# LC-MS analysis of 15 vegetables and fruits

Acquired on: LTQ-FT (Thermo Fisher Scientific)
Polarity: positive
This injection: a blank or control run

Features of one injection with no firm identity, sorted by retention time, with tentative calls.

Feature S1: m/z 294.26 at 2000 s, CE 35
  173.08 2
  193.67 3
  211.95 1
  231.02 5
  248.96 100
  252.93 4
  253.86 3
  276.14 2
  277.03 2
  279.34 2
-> Best ion formula, uncertain: C15H36NO4+. This spectrum alone may not be enough to confirm it.

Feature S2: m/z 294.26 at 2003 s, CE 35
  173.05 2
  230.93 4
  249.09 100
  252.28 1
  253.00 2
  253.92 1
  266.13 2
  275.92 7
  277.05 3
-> Best ion formula, uncertain: C15H36NO4+. This spectrum alone may not be enough to confirm it.

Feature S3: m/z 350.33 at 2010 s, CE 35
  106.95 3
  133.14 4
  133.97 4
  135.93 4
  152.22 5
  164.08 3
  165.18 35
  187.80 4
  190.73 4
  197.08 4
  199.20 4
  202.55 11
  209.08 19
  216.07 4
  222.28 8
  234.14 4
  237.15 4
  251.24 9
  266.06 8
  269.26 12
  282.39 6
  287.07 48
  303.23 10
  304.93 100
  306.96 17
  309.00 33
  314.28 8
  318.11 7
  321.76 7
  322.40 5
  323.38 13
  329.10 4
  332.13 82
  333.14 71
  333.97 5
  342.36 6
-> Best ion formula, uncertain: C19H44NO4+. This spectrum alone may not be enough to confirm it.

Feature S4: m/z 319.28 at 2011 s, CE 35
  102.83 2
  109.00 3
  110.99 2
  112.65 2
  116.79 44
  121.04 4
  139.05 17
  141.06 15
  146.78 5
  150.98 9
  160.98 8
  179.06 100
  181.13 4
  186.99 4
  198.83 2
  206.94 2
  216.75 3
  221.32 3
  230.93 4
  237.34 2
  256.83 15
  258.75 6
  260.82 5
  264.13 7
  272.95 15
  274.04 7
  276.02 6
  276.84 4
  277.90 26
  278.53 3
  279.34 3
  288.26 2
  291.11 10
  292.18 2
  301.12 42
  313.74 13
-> Best ion formula, uncertain: C18H39O4+. This spectrum alone may not be enough to confirm it.

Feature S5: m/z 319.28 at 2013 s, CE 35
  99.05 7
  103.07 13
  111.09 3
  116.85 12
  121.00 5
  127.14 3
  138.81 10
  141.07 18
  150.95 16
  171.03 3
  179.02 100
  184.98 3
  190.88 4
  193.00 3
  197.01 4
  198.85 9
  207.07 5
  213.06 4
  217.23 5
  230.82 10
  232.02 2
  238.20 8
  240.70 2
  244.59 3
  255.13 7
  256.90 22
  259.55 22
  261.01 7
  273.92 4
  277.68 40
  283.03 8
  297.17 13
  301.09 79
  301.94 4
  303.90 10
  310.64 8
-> Best ion formula, uncertain: C18H39O4+. This spectrum alone may not be enough to confirm it.

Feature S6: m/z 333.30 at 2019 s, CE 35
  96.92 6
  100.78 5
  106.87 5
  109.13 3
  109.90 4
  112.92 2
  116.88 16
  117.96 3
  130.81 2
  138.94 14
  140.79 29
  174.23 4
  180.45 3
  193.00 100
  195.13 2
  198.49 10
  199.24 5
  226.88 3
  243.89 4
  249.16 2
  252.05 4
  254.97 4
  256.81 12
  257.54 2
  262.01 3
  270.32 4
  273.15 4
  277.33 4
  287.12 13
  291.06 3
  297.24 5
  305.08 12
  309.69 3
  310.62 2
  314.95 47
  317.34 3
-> Best ion formula, uncertain: C19H41O4+. This spectrum alone may not be enough to confirm it.

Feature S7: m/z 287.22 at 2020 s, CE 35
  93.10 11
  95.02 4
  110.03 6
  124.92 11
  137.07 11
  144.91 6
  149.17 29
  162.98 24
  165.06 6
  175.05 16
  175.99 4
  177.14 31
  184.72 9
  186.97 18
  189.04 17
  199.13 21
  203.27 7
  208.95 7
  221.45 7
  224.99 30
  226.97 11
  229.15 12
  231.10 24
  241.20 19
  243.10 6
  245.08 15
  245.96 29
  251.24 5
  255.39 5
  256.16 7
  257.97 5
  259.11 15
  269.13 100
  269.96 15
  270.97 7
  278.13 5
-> Best ion formula, uncertain: C16H31O4+. This spectrum alone may not be enough to confirm it.

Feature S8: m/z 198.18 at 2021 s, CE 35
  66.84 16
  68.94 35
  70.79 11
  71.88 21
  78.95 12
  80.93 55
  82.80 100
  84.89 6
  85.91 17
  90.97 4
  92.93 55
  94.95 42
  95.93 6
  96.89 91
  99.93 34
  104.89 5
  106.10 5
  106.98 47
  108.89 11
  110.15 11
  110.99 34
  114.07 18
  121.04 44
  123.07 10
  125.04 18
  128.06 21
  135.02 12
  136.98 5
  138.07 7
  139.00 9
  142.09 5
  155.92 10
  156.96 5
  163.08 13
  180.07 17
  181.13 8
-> Best ion formula, uncertain: C12H24NO+. This spectrum alone may not be enough to confirm it.

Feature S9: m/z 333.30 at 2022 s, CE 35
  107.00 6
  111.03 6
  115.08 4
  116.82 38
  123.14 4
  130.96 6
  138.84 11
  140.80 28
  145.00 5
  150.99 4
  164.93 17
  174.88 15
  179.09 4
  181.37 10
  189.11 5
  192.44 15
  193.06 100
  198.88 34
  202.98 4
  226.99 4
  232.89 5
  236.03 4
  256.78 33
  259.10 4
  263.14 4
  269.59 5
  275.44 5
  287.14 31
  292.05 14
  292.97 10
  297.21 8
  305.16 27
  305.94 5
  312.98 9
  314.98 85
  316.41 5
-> Best ion formula, uncertain: C19H41O4+. This spectrum alone may not be enough to confirm it.

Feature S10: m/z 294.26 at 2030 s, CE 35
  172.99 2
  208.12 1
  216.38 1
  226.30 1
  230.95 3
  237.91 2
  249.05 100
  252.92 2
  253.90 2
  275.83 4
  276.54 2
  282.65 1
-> Best ion formula, uncertain: C15H36NO4+. This spectrum alone may not be enough to confirm it.

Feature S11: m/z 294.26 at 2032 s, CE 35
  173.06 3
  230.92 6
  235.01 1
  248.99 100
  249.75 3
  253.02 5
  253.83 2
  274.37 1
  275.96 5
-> Best ion formula, uncertain: C15H36NO4+. This spectrum alone may not be enough to confirm it.

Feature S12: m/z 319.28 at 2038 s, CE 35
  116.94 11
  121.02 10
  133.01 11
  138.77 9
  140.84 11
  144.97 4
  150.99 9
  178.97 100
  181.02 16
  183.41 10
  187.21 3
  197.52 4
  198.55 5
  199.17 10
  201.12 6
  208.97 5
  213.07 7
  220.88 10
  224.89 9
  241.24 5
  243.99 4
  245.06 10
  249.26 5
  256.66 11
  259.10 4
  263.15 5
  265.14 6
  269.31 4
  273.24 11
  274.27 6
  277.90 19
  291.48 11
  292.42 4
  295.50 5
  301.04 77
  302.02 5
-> Best ion formula, uncertain: C18H39O4+. This spectrum alone may not be enough to confirm it.

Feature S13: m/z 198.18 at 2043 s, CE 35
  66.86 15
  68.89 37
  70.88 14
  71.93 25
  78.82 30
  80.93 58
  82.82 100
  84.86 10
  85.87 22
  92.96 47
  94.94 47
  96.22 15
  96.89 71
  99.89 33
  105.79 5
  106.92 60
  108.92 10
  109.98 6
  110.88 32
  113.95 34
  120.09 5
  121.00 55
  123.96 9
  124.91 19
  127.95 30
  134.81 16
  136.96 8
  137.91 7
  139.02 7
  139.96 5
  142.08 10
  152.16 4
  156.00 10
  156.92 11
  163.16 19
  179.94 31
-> Best ion formula, uncertain: C12H24NO+. This spectrum alone may not be enough to confirm it.

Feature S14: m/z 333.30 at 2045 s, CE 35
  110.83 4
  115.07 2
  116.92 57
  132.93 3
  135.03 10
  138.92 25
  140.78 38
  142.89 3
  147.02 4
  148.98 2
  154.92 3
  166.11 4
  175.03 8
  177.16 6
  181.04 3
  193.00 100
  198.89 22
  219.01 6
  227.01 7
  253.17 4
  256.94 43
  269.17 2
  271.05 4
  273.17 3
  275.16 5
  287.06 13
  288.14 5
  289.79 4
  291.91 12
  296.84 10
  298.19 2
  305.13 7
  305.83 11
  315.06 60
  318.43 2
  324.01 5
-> Best ion formula, uncertain: C19H41O4+. This spectrum alone may not be enough to confirm it.

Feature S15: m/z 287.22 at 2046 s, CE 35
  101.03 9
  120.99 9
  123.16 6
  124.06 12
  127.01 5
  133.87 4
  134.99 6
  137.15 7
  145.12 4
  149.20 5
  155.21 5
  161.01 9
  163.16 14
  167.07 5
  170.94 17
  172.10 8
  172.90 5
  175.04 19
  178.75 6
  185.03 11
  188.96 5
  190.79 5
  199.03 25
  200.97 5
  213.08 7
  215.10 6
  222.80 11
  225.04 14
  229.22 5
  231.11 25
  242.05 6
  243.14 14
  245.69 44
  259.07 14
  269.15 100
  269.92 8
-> Best ion formula, uncertain: C16H31O4+. This spectrum alone may not be enough to confirm it.

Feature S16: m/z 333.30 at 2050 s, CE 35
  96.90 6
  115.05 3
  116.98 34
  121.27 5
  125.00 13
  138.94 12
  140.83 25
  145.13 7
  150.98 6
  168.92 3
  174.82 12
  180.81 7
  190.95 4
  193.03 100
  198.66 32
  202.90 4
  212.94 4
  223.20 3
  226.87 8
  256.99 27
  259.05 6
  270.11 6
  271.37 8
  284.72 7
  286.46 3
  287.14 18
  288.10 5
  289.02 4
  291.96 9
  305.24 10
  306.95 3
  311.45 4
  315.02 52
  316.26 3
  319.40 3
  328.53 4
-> Best ion formula, uncertain: C19H41O4+. This spectrum alone may not be enough to confirm it.
